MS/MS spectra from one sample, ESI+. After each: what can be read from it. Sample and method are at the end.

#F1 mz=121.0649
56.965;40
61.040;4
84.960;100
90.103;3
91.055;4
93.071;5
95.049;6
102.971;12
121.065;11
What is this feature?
Composition C8H9O+; not identified further. May be an in-source fragment. Much of the strong signal is not assigned to this ion. The spectrum may be mixed. Elutes at 0.2 min. CE 35.

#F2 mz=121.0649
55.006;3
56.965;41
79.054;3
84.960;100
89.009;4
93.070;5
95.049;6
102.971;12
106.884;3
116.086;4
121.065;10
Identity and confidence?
Best ion formula, uncertain: C8H9O+. The call may need more than this one scan. Much of the strong signal is not assigned to this ion. The spectrum may be mixed. Elutes at 0.1 min. CE 35.

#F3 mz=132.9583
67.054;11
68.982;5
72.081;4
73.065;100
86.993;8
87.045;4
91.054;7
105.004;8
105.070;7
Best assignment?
No confident match or formula. Elutes at 0.2 min. CE 35.

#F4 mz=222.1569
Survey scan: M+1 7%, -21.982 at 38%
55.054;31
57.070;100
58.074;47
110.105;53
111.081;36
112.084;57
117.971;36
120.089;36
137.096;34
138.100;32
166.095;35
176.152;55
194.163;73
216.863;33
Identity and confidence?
Composition C14H21O2+; not identified further. The selected precursor is its M+1 isotope peak. Elutes at 0.2 min. CE 35.

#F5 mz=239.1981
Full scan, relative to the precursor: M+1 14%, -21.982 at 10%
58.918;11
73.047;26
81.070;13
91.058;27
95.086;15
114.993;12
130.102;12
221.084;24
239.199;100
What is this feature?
Reads as siloxane background ion. Elutes at 0.2 min. CE 35.

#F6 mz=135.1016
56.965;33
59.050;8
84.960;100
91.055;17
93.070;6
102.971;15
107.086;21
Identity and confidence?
Best ion formula, uncertain: C6H15O3+. Much of the strong signal is not assigned to this ion. The spectrum may be mixed. Elutes at 0.1 min. CE 35.

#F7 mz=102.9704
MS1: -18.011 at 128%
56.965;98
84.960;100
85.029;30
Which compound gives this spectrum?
Reads as inorganic or metal-containing ion. Elutes at 0.2 min. CE 35.

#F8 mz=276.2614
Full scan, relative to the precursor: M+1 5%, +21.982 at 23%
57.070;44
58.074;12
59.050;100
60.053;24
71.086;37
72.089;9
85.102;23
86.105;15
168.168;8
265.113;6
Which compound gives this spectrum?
C16H35O3+; most likely C16H34O3 as [M+H]+. No structure assigned. The selected precursor is its M+1 isotope peak. Elutes at 0.1 min. CE 35.

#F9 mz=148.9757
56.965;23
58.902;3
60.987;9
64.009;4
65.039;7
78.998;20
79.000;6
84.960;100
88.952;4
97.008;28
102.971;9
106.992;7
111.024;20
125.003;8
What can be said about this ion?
Neutral losses: CH2O2 + H2O to 84.960. The spectrum may be mixed. Elutes at 0.2 min. CE 35.

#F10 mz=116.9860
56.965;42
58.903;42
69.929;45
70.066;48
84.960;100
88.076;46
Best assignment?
Reads as inorganic or metal-containing ion. A better scan would help confirm this. The spectrum may be mixed. Elutes at 0.1 min. CE 35.

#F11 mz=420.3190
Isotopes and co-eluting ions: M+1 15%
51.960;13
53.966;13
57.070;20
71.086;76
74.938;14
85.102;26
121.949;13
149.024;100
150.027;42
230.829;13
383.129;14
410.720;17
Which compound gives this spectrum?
[M+H]+ of C26H42O4; a weak lead is Diisononyl phthalate, CC(C)CCCCCCOC(=O)c1ccccc1C(=O)OCCCCCCC(C)C or something close to it. Class: Benzene and substituted derivatives. The selected precursor is its M+1 isotope peak. Elutes at 0.1 min. CE 35.

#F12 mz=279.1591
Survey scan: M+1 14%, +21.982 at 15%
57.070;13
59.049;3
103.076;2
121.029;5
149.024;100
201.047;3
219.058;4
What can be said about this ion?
Main product ions: 149.024 C8H5O3+, 121.029 C7H5O2+, 57.070 C4H9+. Likely Dibutyl phthalate, CCCCOC(=O)c1ccccc1C(=O)OCCCC or a close isomer (C16H22O4, [M+H]+). Class: Benzene and substituted derivatives. Elutes at 0.1 min. CE 35.
Ranked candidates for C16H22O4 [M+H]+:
  Dibutyl phthalate, CCCCOC(=O)c1ccccc1C(=O)OCCCC (0.82)
  Diisobutyl phthalate, CC(C)COC(=O)c1ccccc1C(=O)OCC(C)C (0.06)
  other (0.12)

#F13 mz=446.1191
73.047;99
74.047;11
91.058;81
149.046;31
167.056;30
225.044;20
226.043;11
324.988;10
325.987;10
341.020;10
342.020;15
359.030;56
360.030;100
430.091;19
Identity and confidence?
Reads as siloxane background ion. Elutes at 0.2 min. CE 35.

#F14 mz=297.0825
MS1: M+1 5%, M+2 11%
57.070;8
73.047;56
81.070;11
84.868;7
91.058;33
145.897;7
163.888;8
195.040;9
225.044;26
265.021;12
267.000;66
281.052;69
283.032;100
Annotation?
Small ions: 81.070 C6H9+, 57.070 C4H9+. Elutes at 0.1 min. CE 35.

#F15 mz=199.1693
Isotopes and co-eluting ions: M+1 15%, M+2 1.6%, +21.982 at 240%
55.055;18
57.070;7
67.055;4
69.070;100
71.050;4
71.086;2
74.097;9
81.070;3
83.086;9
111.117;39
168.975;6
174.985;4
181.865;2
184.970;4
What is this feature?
C12H23O2+; most likely C12H22O2 as [M+H]+. No structure assigned. Elutes at 0.1 min. CE 35.

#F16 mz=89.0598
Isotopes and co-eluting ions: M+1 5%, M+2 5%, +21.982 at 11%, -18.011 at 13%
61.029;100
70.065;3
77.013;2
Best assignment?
C4H9O2+; most likely C4H8O2 as [M+H]+. No structure assigned. Elutes at 0.1 min. CE 35.
Ranked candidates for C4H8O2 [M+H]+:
  Ethyl acetate, CCOC(C)=O (0.36)
  Isopropyl formate, CC(C)OC=O (0.11)
  1,3-Dioxane, C1COCOC1 (0.03)
  other (0.50)

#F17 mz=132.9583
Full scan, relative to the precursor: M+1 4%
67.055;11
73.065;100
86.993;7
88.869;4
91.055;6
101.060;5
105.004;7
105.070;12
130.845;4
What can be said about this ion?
Not annotated. Elutes at 0.1 min. CE 35.

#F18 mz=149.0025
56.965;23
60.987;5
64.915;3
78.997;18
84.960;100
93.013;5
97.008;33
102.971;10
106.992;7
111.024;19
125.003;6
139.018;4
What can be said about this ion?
Likely calcium adduct ion: CaC5H5N2O+. The spectrum may be mixed. Elutes at 0.1 min. CE 35.

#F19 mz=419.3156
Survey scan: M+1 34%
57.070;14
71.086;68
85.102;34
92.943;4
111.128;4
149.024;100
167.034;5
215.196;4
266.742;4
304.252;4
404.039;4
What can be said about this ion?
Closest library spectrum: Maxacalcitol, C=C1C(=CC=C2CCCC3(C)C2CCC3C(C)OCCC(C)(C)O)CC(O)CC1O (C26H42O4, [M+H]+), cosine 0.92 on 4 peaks; too weak to name it. Formula candidates: C26H43O4+, score 0.79. The first would be C26H42O4 as [M+H]+. Under C26H43O4+: fragments: 149.024 C8H5O3+, 85.102 C6H13+, 71.086 C5H11+. Elutes at 0.0 min. CE 35.

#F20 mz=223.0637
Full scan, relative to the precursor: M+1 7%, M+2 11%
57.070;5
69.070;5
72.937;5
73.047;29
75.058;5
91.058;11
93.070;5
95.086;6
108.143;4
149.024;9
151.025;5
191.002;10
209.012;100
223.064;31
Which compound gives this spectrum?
Reads as metal adduct ion. Elutes at 0.1 min. CE 35.

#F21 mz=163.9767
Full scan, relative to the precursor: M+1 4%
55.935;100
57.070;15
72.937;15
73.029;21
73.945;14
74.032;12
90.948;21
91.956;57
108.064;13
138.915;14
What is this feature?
Reads as inorganic or metal-containing ion. Elutes at 0.1 min. CE 35.

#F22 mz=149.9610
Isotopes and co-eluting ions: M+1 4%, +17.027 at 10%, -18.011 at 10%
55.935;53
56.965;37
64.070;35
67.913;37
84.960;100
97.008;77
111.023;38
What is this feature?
Reads as inorganic or metal-containing ion. Elutes at 0.1 min. CE 35.

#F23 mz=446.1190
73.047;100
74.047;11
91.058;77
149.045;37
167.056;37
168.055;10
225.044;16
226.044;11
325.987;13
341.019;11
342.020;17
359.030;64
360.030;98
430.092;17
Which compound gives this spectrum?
Reads as siloxane background ion. Elutes at 0.1 min. CE 35.

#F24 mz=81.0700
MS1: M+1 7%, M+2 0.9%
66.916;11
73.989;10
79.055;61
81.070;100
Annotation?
Composition C6H9+; not identified further. Elutes at 0.1 min. CE 35.

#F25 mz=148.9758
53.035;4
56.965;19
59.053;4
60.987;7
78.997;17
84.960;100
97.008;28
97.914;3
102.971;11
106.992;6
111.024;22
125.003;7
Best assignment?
Neutral losses: CH2O2 + H2O to 84.960. The spectrum may be mixed. Elutes at 0.1 min. CE 35.

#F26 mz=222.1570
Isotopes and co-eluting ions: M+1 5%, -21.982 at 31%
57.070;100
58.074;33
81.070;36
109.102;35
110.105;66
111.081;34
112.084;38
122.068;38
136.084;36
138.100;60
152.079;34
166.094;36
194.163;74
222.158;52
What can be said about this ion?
Composition C14H21O2+; not identified further. The selected precursor is its M+1 isotope peak. Elutes at 0.1 min. CE 35.

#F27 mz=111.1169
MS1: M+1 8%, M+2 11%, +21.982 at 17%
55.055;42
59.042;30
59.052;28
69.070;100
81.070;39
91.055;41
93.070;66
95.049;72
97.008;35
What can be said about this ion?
Fragments: 69.070 C5H9+, 55.055 C4H7+. Composition C8H15+; not identified further. Elutes at 0.2 min. CE 35.

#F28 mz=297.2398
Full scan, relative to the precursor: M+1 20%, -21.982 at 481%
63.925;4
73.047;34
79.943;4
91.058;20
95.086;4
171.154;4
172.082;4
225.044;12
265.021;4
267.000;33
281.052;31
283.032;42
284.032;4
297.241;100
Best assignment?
Composition C16H34NaO3+; not identified further. This ion alone may not settle the call. Much of the strong signal is not assigned to this ion. Elutes at 0.2 min. CE 35.

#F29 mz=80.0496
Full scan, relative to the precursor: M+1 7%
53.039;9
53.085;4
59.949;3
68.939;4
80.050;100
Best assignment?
Composition C5H6N+; not identified further. Elutes at 0.1 min. CE 35.

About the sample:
Organism: Vibrio cholerae
Acquired on: Thermo Fusion Orbitrap
Study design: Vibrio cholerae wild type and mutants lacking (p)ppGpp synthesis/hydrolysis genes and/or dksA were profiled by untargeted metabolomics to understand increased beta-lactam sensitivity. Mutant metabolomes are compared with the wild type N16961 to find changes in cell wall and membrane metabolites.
Method: rp pos
Strain: N16961 background
Material: bacterial cells
Title: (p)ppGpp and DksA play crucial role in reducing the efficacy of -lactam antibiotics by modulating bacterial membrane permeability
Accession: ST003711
